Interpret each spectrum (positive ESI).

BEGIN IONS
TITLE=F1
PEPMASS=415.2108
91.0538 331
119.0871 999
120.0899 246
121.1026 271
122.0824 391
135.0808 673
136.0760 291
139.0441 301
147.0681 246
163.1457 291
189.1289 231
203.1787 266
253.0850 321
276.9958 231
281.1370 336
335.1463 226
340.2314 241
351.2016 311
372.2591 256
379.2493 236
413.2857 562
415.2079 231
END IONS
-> Ion formula probably C24H31O6+. A better scan would help confirm this. Some main peaks are unassigned, so the spectrum may be mixed. Observed at 5.4 min.

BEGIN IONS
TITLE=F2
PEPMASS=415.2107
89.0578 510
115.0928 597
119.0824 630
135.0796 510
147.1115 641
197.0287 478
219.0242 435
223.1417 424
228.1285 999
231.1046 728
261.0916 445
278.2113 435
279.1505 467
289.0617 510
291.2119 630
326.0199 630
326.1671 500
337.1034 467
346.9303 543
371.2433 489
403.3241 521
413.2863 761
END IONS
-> Ion formula probably C24H31O6+. A better scan would help confirm this. Some main peaks are unassigned, so the spectrum may be mixed. Observed at 5.4 min.

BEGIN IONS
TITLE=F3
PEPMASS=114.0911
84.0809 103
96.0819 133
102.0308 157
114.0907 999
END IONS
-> Mass differences fit CH2O to 84.0809. Likely formula C6H11NO ([M+H]+, ion C6H12NO+). Observed at 5.1 min.
Chance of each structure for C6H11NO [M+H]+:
- 4-(dimethylamino)buta-2,3-dien-1-ol, CN(C)C=C=CCO (0.18)
- (cyclopentylideneamino)methanol, OCN=C1CCCC1 (0.05)
- none of these (0.77)

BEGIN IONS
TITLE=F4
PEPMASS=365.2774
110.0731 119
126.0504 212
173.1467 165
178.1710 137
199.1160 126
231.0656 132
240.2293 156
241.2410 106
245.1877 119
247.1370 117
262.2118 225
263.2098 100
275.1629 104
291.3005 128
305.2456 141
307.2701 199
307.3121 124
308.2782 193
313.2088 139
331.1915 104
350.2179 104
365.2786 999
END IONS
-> Ion formula probably C19H38N2NaO3+. A better scan would help confirm this. Observed at 4.8 min.

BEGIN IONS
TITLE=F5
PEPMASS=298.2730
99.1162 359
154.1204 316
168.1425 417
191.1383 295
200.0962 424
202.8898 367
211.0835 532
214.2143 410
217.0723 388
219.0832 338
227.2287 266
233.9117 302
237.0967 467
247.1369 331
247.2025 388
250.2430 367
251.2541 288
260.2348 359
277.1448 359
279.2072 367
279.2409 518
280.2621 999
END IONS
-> Mass differences fit H2O to 280.2621. Fragments: 280.2621 C18H34NO+, 99.1162 C7H15+. Ion formula probably C18H36NO2+. Some main peaks are unassigned, so the spectrum may be mixed. Observed at 5.0 min.

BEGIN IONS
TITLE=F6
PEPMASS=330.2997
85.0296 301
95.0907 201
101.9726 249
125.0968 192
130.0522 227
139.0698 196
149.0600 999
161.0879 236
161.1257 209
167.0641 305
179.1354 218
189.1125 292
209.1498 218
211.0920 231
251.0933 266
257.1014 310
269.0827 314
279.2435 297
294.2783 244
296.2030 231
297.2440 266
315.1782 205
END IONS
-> Mass differences fit 2 H2O to 294.2783. Ion formula probably C19H40NO3+. Some main peaks are unassigned, so the spectrum may be mixed. Observed at 5.2 min.

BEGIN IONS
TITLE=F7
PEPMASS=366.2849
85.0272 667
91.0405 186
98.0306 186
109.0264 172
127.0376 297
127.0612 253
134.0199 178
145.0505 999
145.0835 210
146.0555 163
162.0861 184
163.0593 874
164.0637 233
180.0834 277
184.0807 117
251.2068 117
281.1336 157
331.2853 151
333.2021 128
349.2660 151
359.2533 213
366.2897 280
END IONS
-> Ion formula probably C18H40NO6+. Observed at 5.4 min.

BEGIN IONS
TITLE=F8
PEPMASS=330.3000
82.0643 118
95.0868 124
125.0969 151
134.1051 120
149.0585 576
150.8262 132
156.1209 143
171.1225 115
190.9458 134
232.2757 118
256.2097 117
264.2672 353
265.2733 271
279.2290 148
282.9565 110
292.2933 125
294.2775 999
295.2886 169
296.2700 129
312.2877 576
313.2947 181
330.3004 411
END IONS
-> Mass differences fit H2O to 312.2877, 2 H2O to 294.2775. Ion formula probably C19H40NO3+. Observed at 5.3 min.

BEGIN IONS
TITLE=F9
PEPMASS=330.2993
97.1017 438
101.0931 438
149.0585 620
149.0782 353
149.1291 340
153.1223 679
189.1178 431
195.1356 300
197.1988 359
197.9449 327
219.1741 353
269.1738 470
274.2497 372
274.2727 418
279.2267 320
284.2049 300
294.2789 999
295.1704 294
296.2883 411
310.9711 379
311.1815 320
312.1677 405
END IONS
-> Mass differences fit 2 H2O to 294.2789. Ion formula probably C19H40NO3+. Some main peaks are unassigned, so the spectrum may be mixed. Observed at 5.3 min.

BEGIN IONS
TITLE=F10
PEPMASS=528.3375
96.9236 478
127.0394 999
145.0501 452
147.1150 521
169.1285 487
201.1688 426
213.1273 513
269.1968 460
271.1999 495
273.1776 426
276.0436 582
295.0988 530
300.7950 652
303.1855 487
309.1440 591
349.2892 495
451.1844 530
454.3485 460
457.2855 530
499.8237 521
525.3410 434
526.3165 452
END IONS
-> Ion formula probably C24H50NO11+. A better scan would help confirm this. Some main peaks are unassigned, so the spectrum may be mixed. Observed at 4.9 min.

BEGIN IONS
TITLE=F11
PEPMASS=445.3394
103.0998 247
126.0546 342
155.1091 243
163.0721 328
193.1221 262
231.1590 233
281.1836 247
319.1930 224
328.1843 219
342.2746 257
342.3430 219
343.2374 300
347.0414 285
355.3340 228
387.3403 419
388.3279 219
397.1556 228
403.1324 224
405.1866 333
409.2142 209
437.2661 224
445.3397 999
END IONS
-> Ion formula probably C25H46N2NaO3+. Another ion of the same compound would help confirm this. Observed at 5.8 min.

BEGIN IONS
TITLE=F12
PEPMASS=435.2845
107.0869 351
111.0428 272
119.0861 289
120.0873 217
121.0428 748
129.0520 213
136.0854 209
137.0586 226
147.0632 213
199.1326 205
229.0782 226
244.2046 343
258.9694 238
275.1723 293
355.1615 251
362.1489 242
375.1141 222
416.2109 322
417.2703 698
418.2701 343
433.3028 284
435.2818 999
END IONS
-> Ion formula probably C24H39N2O5+. A better scan would help confirm this. Observed at 5.3 min.

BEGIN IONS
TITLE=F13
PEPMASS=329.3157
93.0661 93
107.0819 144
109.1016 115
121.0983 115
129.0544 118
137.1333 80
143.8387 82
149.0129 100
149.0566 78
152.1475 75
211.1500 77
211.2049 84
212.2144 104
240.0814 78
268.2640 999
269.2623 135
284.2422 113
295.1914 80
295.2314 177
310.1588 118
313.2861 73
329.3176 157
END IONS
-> Likely formula C19H40N2O2 ([M+H]+, ion C19H41N2O2+). Observed at 5.5 min.
Chance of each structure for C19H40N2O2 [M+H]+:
- N,N-dimethyl-3-(tetradecanoylamino)propan-1-amine oxide, CCCCCCCCCCCCCC(=O)NCCC[N+](C)(C)[O-] (0.38)
- none of these (0.62)

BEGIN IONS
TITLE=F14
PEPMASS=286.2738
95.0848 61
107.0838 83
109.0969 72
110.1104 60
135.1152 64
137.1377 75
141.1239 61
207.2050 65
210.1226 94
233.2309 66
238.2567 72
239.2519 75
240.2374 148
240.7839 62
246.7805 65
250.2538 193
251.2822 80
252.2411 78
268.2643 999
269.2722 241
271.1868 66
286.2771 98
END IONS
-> Mass differences fit H2O to 268.2643, 2 H2O to 250.2538. Peaks explained: 268.2643 C17H34NO+, 250.2538 C17H32N+. Likely formula C17H35NO2 ([M+H]+, ion C17H36NO2+). Observed at 5.3 min.

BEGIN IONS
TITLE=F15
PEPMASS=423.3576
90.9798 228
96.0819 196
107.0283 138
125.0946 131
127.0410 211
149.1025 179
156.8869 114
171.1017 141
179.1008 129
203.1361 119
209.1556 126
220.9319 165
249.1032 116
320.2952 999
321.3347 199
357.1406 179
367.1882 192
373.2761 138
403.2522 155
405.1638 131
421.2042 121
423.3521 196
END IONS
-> Ion formula probably C25H47N2O3+. A better scan would help confirm this. Some main peaks are unassigned, so the spectrum may be mixed. Observed at 5.8 min.

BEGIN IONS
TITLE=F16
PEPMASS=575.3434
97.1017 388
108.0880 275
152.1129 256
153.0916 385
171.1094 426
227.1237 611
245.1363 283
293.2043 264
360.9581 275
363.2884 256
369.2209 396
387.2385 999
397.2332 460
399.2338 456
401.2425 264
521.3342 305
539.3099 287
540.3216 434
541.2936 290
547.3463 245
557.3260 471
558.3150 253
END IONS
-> Mass differences fit CO to 547.3463. Ion formula C29H51O11+; adduct and structure open. A better scan would help confirm this. Some main peaks are unassigned, so the spectrum may be mixed. Observed at 5.3 min.

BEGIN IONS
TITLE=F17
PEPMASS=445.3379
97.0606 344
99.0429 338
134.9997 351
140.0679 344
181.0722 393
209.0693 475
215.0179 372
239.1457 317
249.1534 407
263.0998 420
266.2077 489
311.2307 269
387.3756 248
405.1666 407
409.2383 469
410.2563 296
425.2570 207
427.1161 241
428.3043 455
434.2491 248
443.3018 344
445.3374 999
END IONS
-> Ion formula probably C25H46N2NaO3+. Another ion of the same compound would help confirm this. Observed at 5.8 min.

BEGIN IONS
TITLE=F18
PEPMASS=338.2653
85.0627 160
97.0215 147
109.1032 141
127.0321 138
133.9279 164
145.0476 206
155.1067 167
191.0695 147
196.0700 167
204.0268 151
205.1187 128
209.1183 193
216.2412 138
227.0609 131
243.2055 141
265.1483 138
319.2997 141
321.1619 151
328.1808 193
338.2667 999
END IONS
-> Ion formula probably C18H37NNaO3+. Another ion of the same compound would help confirm this. Some main peaks are unassigned, so the spectrum may be mixed. Observed at 5.0 min.

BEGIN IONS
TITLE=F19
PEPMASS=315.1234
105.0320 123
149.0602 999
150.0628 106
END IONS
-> Fragment formulas: 149.0602 C9H9O2+, 105.0320 C7H5O+. Likely Diethylene glycol dibenzoate, O=C(OCCOCCOC(=O)c1ccccc1)c1ccccc1 (C18H18O5, [M+H]+). Observed at 5.6 min.
Chance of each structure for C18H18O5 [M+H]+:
- Diethylene glycol dibenzoate, O=C(OCCOCCOC(=O)c1ccccc1)c1ccccc1 (0.84)
- none of these (0.16)

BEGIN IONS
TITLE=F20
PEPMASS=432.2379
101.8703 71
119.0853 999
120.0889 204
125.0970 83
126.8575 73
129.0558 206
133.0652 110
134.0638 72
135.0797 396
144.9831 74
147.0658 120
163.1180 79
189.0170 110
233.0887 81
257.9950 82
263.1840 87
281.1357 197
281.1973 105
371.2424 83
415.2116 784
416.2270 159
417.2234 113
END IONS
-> Mass differences fit NH3 to 415.2116. [M+NH4]+ of C24H30O6; a weak lead is Dimethyldibenzylidene sorbitol, Cc1ccc(C2OC3COC(c4ccc(C)c(C)c4)OC3C(C(O)CO)O2)cc1C or something close to it. A better scan would help confirm this. Observed at 5.4 min.
Chance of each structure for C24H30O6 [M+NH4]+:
- Dimethyldibenzylidene sorbitol, Cc1ccc(C2OC3COC(c4ccc(C)c(C)c4)OC3C(C(O)CO)O2)cc1C (0.06)
- CCc1ccc(C2OC3COC(c4ccc(CC)cc4)OC3C(C(O)CO)O2)cc1 (0.05)
- Cc1ccc(C2OCC(C(O)C(O)C3COC(c4ccc(C)c(C)c4)O3)O2)cc1C (0.04)
- Cc1cc(C)cc(C2OC3COC(c4cc(C)cc(C)c4)OC3C(C(O)CO)O2)c1 (0.04)
- none of these (0.81)

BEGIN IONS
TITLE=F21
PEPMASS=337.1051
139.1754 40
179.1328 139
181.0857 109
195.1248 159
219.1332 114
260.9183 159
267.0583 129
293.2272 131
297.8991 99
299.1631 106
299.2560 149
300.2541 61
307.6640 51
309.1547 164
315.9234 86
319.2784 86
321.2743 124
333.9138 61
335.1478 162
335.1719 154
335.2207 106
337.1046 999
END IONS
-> Ion formula probably C18H18NaO5+. Another ion of the same compound would help confirm this. Some main peaks are unassigned, so the spectrum may be mixed. Observed at 5.7 min.

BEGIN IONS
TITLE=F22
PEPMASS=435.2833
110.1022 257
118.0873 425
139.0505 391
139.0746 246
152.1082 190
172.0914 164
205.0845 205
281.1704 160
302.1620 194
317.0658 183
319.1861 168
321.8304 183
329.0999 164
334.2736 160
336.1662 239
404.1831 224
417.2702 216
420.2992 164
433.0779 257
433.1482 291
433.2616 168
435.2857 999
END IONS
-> Mass differences fit H2O to 417.2702. By mass alone: 152.1082 C9H14NO+, 118.0873 C5H12NO2+. No confident formula. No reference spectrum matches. Observed at 5.0 min.

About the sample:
Sample origin: Homo sapiens
Instrument: maXis
Study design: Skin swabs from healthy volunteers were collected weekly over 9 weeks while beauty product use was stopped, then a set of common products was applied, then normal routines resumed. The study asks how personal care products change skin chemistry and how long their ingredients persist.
Treatment: personal products resumed
Material: skin swab, Foot
Clinical group: healthy
Time: week 9
Method: C18 positive ESI, maXis Q-TOF
Dataset: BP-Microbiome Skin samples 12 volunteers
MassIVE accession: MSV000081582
